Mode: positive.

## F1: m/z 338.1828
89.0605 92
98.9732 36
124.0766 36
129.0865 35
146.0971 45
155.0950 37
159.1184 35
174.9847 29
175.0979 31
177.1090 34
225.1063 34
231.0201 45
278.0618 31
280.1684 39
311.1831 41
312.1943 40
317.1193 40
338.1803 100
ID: Small ions: 146.0971 C10H12N+, 124.0766 C7H10NO+, 89.0605 C4H9O2+. Often a marker: 89.0605 (polyethylene glycol unit); isomers are possible. It comes off at 225 s.

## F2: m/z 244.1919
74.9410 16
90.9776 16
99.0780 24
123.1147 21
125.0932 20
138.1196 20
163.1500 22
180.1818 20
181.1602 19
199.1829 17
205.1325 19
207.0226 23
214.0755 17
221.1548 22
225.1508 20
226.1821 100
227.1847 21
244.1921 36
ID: Tentative composition C13H26NO3+. Much of the strong signal is not assigned to this ion. It comes off at 250 s.

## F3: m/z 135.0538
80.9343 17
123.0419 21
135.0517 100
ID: Tentative composition C5H8N2NaO+. This ion alone may not settle the call. It comes off at 252 s.

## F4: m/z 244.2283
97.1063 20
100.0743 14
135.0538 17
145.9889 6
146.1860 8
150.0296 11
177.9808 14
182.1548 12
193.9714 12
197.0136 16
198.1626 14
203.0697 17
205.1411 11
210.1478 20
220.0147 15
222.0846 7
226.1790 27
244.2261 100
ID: Tentative composition C14H30NO2+. This scan alone may not settle the call. It comes off at 255 s.

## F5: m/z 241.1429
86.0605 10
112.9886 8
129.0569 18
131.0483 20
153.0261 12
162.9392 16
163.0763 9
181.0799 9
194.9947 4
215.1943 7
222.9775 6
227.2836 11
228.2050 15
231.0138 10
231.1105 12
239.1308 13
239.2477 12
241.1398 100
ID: The ion is C11H22NaO4+. This ion alone may not settle the call. It comes off at 257 s.

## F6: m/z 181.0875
84.9589 8
95.0477 21
121.0275 14 C7H5O2+ loss of C3H8O
123.1148 6
126.1455 6
130.1348 6
139.0389 100 C7H7O3+ loss of C3H6
140.0434 14
141.9550 7
148.0290 6
151.0424 8
152.9525 4
156.1320 7
157.0280 7
157.0529 7
159.0607 6
163.9616 7
177.9915 7
ID: C10H13O3+; most likely C10H12O3 as [M+H]+. No structure assigned. Likely class: Benzene and substituted derivatives. It comes off at 259 s.
Chance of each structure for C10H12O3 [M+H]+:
Propylparaben, CCCOC(=O)c1ccc(O)cc1: 0.44
Isopropylparaben, CC(C)OC(=O)c1ccc(O)cc1: 0.09
none of these: 0.47

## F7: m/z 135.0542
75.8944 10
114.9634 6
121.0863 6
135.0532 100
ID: Tentative composition C5H8N2NaO+. This ion alone may not settle the call. It comes off at 262 s.

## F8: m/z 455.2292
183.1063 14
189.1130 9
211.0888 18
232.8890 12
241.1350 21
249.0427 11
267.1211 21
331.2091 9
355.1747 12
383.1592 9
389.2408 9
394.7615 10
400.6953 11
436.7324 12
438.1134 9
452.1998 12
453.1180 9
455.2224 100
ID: Tentative composition C21H36NaO9+. This ion alone may not settle the call. It comes off at 263 s.

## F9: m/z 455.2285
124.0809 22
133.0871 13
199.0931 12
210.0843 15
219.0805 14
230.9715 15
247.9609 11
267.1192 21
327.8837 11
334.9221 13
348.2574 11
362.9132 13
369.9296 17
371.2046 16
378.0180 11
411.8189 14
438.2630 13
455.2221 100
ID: Tentative composition C21H36NaO9+. This ion alone may not settle the call. It comes off at 266 s.

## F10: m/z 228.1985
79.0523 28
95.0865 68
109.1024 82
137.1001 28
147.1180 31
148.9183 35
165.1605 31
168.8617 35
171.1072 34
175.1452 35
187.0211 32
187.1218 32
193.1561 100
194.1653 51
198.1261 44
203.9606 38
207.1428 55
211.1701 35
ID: Tentative composition C13H26NO2+. Much of the strong signal is not assigned to this ion. It comes off at 269 s.

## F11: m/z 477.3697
89.0568 11
134.0827 12 C8H10N2+•
139.0728 13 C6H12NaO2+
145.0869 10 C7H13O3+
189.1106 8
226.9512 8
235.1344 9
250.1772 100 C13H25NNaO2+
251.1779 24
286.0784 8
350.1347 8
412.8372 8
424.0248 12
424.4714 8
454.8727 10
474.1870 8
475.5523 12
475.7301 10
ID: Tentatively 1-(heptan-2-ylamino)cyclopentane-1-carboxylic acid, CCCCCC(C)NC1(C(=O)O)CCCC1 (C13H25NO2, [2M+Na]+). This ion alone may not settle the call. It comes off at 271 s.

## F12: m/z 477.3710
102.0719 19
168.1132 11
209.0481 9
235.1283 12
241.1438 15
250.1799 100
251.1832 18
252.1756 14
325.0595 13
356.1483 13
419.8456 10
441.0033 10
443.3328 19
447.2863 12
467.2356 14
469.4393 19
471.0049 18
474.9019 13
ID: The ion is C26H50N2NaO4+. This ion alone may not settle the call. It comes off at 272 s.

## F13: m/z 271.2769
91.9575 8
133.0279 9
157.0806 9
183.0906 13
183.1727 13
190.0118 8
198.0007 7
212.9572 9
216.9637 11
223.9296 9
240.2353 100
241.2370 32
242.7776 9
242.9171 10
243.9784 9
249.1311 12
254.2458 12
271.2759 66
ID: Tentative composition C16H35N2O+. Much of the strong signal is not assigned to this ion. It comes off at 282 s.

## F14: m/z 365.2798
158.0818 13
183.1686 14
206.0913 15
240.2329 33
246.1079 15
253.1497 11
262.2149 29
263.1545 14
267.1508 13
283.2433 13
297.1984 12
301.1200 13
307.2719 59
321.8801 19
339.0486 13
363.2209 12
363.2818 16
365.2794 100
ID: [M+Na]+ of C19H38N2O3; a weak lead is Lauramidopropyl betaine, CCCCCCCCCCCC(=O)NCCC[N+](C)(C)CC(=O)[O-] or something close to it. It comes off at 282 s.

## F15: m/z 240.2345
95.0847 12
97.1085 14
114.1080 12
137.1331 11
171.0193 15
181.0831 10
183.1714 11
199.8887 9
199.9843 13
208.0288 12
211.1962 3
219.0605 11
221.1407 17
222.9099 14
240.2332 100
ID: Tentative composition C15H30NO+. May be an in-source fragment. It comes off at 282 s.

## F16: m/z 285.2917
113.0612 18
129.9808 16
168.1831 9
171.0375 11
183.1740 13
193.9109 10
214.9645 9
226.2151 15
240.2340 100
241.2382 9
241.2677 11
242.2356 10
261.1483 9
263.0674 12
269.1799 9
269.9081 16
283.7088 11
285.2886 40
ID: Tentative composition C17H37N2O+. This scan alone may not settle the call. It comes off at 282 s.

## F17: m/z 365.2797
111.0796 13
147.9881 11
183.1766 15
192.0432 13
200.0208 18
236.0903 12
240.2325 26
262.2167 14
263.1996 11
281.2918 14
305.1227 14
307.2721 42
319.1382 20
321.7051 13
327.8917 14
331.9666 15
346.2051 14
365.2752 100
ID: [M+Na]+ of C19H38N2O3; a weak lead is Lauramidopropyl betaine, CCCCCCCCCCCC(=O)NCCC[N+](C)(C)CC(=O)[O-] or something close to it. It comes off at 285 s.

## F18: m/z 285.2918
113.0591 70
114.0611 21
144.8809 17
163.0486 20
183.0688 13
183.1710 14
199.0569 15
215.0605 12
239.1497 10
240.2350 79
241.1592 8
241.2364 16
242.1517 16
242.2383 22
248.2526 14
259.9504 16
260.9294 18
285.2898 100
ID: Tentative composition C17H37N2O+. This scan alone may not settle the call. Much of the strong signal is not assigned to this ion. It comes off at 286 s.

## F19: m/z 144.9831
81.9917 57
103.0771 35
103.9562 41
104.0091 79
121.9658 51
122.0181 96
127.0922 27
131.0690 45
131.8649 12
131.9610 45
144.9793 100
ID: Probably not a sample metabolite as such: iron adduct ion, FeC3H7NO2+. It comes off at 287 s.

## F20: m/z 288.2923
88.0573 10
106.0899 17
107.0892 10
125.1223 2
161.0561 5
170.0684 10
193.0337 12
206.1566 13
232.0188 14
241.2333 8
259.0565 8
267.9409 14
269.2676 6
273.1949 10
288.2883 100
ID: Tentative composition C17H38NO2+. It comes off at 290 s.

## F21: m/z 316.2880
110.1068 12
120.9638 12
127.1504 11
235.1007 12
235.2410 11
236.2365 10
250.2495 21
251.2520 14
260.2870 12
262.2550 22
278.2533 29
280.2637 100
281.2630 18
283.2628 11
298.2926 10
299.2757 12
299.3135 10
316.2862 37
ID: Tentative composition C18H38NO3+. It comes off at 293 s.

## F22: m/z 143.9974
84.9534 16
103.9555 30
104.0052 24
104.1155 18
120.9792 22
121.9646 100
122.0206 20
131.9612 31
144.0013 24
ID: Likely inorganic or metal-containing ion. It comes off at 302 s.

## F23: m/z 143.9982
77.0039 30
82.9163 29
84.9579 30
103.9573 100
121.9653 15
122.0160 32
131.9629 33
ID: Likely inorganic or metal-containing ion. This scan alone may not settle the call. It comes off at 303 s.

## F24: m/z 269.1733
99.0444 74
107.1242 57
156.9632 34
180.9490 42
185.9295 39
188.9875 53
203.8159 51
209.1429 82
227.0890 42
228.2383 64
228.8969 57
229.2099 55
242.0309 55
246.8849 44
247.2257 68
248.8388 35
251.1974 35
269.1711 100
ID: The ion is C13H26NaO4+. This ion alone may not settle the call. Much of the strong signal is not assigned to this ion. It comes off at 303 s.

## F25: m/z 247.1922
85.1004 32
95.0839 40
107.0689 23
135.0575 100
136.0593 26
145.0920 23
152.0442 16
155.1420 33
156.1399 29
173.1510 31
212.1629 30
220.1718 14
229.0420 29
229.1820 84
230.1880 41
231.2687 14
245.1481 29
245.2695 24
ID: The ion is C13H27O4+. Much of the strong signal is not assigned to this ion. It comes off at 307 s.

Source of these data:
Sample origin: Homo sapiens
Instrument: maXis
Study design: Skin molecules were sampled by swabbing the hands of volunteers and their mobile phones to test whether traces of a person can be detected on objects. Runs cover several hand samples per volunteer plus one phone sample.
Clinical group: healthy
Material: hand skin swab
Extract: ethanol-water (1:1)
Method: C18 reverse phase, ESI positive, maXis
Project: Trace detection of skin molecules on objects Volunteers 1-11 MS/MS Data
